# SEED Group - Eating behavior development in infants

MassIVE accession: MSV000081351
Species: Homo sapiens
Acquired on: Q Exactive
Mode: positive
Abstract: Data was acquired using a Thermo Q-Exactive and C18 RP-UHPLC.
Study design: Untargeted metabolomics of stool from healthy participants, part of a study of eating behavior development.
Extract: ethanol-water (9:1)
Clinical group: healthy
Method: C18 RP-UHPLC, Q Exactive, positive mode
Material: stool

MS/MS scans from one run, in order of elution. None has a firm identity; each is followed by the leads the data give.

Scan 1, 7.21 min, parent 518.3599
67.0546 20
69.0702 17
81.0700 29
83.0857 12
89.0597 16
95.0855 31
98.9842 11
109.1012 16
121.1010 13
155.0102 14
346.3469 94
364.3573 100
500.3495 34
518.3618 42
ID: A weak lead: LPE O-22:3, C27H52NO6P, [M+H]+. Confidence 0.87.
Peak formulas, by exact mass: 518.3618 C27H53NO6P+ precursor; 500.3495 C27H51NO5P+ (H2O lost); 364.3573 C24H46NO+ (C3H7O5P lost); 346.3469 C24H44N+ (C3H9O6P lost); 155.0102 C3H8O5P+; 121.1010 C9H13+; 109.1012 C8H13+; 98.9842 H4O4P+; 95.0855 C7H11+; 83.0857 C6H11+; 81.0700 C6H9+; 69.0702 C5H9+; 67.0546 C5H7+

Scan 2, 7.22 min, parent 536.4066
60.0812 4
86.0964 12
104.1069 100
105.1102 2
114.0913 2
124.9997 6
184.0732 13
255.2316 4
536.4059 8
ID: Likely the lipid LPC O-20:1 (C28H58NO6P, [M+H]+). Confidence 0.87.
Peak formulas, by exact mass: 536.4059 C28H59NO6P+ precursor; 184.0732 C5H15NO4P+; 124.9997 C2H6O4P+; 104.1069 C5H14NO+; 86.0964 C5H12N+; 60.0812 C3H10N+

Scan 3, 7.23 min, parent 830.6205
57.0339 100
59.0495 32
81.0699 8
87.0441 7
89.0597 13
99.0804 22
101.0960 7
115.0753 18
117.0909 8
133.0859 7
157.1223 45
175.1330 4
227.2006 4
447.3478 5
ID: Best ion formula, uncertain: C42H88NO14+. Confidence 0.56.
Ranked candidates for C42H84O14 [M+NH4]+: C=CCOCC(C)OCC(C)OCC(C)OCC(C)OCC(C)OCC(C)OCC(C)OCC(C)OCC(C)OCC(C)OCC(C)OCC(C)OCC(C)O (in silico): 8%; C=CCOC(C)COC(C)COC(C)COC(C)COC(C)COC(C)COC(C)COC(C)COC(C)COC(C)COC(C)COC(C)COC(C)CO (in silico): 5%; something else: 87%
Peak formulas, by exact mass: 447.3478 C28H47O4+; 157.1223 C9H17O2+; 117.0909 C6H13O2+; 115.0753 C6H11O2+; 101.0960 C6H13O+; 99.0804 C6H11O+; 89.0597 C4H9O2+; 87.0441 C4H7O2+; 81.0699 C6H9+; 59.0495 C3H7O+; 57.0339 C3H5O+

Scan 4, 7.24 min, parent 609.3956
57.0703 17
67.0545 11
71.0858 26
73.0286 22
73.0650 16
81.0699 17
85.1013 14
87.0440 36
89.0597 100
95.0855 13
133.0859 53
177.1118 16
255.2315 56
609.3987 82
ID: Small ions: 95.0855 C7H11+, 89.0597 C4H9O2+, 87.0440 C4H7O2+, 85.1013 C6H13+, 81.0699 C6H9+, 73.0650 C4H9O+, 73.0286 C3H5O2+, 71.0858 C5H11+, 67.0545 C5H7+, 57.0703 C4H9+. Commonly read as 89.0597 (polyethylene glycol unit), though other structures fit. Tentative formulas, best first: C32H58NaO9+ 0.12. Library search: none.

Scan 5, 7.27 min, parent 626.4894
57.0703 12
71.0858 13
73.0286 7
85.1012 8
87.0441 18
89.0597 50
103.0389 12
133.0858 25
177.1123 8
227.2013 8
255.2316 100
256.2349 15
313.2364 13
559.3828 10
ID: Small ions: 103.0389 C4H7O3+, 89.0597 C4H9O2+, 87.0441 C4H7O2+, 85.1012 C6H13+, 73.0286 C3H5O2+, 71.0858 C5H11+, 57.0703 C4H9+. Commonly read as 89.0597 (polyethylene glycol unit), though other structures fit. No formula scored well. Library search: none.

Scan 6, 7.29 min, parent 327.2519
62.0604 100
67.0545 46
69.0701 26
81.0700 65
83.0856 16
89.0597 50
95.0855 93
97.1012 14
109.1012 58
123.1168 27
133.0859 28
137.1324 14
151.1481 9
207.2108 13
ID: C19H35O4+; most likely C19H34O4 as [M+H]+. No structure assigned. Confidence 0.92.
Peak formulas, by exact mass: 207.2108 C15H27+ (C4H8O4 lost); 151.1481 C11H19+ (C8H16O4 lost); 137.1324 C10H17+ (C9H18O4 lost); 123.1168 C9H15+; 109.1012 C8H13+; 97.1012 C7H13+; 95.0855 C7H11+; 83.0856 C6H11+; 81.0700 C6H9+; 69.0701 C5H9+; 67.0545 C5H7+

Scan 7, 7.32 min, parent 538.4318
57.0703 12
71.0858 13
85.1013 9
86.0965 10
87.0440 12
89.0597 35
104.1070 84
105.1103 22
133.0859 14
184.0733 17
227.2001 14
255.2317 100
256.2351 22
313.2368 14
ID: Best ion formula, uncertain: C28H60NO8+. Confidence 0.58.
Peak formulas, by exact mass: 255.2317 C16H31O2+; 227.2001 C14H27O2+; 184.0733 C9H12O4+•; 87.0440 C4H7O2+; 85.1013 C6H13+; 71.0858 C5H11+; 57.0703 C4H9+

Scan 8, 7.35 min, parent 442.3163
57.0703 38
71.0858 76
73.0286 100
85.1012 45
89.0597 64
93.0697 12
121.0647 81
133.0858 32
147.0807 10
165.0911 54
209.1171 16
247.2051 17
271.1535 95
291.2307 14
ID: C24H44NO6+; most likely C24H40O6 as [M+NH4]+. No structure assigned. Confidence 0.89.
Peak formulas, by exact mass: 291.2307 C19H31O2+ (C5H13NO4 lost); 271.1535 C14H23O5+ (C10H21NO lost); 247.2051 C17H27O+ (C7H17NO5 lost); 209.1171 C12H17O3+; 165.0911 C10H13O2+; 147.0807 C10H11O+; 121.0647 C8H9O+; 93.0697 C7H9+; 85.1012 C6H13+; 73.0286 C3H5O2+; 71.0858 C5H11+; 57.0703 C4H9+
